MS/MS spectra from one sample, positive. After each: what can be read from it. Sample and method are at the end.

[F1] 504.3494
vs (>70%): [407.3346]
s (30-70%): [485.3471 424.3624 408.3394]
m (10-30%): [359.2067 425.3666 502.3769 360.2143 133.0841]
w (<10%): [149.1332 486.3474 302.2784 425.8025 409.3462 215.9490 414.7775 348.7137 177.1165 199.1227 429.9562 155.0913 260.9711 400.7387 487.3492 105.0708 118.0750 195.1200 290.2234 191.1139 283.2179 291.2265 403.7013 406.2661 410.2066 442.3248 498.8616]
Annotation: Tentative composition C24H51NNaO8+. Another ion of the same compound would help confirm this. Eluted at 6.5 min.

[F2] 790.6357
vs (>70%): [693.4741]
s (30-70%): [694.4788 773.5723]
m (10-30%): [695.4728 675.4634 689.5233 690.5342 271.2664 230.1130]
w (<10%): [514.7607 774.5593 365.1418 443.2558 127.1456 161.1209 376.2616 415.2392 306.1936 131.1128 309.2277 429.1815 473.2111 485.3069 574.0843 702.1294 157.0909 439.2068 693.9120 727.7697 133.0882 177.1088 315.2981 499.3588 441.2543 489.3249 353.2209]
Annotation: Tentative composition C44H89NO8P+. This scan alone may not settle the call. Eluted at 6.7 min.

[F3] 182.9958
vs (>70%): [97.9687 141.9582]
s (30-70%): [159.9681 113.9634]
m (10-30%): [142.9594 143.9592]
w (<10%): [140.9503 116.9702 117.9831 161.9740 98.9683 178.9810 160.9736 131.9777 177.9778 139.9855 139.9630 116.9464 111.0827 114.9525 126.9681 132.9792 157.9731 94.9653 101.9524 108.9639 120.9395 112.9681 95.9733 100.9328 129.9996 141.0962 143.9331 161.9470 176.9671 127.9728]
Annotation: Likely inorganic or metal-containing ion. Eluted at 10.0 min.

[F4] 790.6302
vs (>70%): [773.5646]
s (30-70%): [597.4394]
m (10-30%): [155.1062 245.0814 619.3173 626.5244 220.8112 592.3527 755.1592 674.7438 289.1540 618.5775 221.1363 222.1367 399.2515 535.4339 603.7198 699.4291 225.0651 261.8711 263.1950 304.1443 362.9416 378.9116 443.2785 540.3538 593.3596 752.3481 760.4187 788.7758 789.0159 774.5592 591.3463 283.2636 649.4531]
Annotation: Tentative composition C44H89NO8P+. This scan alone may not settle the call. Eluted at 6.6 min.

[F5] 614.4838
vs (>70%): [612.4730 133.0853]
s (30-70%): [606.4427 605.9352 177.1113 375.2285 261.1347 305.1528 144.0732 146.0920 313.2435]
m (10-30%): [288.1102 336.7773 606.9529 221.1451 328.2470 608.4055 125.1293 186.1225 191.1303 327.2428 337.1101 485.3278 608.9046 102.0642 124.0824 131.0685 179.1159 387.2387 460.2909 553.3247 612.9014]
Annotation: Tentative composition C31H68NO10+. Eluted at 7.8 min.

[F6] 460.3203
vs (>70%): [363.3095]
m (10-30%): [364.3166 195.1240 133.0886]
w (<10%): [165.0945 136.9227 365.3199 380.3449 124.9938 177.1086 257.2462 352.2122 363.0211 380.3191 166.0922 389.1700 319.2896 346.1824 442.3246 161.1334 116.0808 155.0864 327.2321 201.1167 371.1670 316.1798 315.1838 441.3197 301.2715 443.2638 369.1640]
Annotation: Tentative composition C22H47NNaO7+. Another ion of the same compound would help confirm this. Eluted at 6.4 min.
Assigned peaks: 155.0864: C12H11+; 161.1334: C12H17+; 257.2462: C16H33O2+; 346.1824: C14H29NNaO7+ (C8H18 lost); 363.3095: C20H43O5+ (C2H4NNaO2 lost); 364.3166: C21H43NNaO2+ (CH4O5 lost)

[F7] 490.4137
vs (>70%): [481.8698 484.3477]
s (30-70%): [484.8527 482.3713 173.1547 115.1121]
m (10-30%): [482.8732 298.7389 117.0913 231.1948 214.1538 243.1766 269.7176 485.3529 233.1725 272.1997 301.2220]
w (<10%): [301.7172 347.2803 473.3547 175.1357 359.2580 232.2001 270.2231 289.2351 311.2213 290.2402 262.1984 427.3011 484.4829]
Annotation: Tentative composition C27H56NO6+. This scan alone may not settle the call. Much of the strong signal is not assigned to this ion. Eluted at 8.0 min.

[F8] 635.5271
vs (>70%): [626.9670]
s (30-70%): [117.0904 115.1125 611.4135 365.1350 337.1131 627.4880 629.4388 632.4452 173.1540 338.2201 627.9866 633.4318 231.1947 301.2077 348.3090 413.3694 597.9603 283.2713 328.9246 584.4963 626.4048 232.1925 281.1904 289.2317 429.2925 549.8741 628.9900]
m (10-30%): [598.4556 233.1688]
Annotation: Tentative composition C39H71O6+. This scan alone may not settle the call. Eluted at 9.0 min.

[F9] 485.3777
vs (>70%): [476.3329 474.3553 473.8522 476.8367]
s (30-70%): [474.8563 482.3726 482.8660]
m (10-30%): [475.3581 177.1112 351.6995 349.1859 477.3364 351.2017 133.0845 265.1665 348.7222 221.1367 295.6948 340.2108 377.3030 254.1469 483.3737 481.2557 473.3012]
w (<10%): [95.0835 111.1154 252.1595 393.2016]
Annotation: Tentative composition C26H54NaO6+. Another ion of the same compound would help confirm this. Much of the strong signal is not assigned to this ion. Eluted at 7.9 min.

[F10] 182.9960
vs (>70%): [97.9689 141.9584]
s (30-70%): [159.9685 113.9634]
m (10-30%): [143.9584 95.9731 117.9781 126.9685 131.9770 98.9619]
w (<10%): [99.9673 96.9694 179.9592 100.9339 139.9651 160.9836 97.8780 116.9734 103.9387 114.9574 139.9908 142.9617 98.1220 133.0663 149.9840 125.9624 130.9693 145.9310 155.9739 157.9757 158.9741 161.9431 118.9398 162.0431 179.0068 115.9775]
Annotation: Likely inorganic or metal-containing ion. Eluted at 9.9 min.

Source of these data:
Sample origin: Homo sapiens
Mass spectrometer: maXis
Material: skin swab
Dataset: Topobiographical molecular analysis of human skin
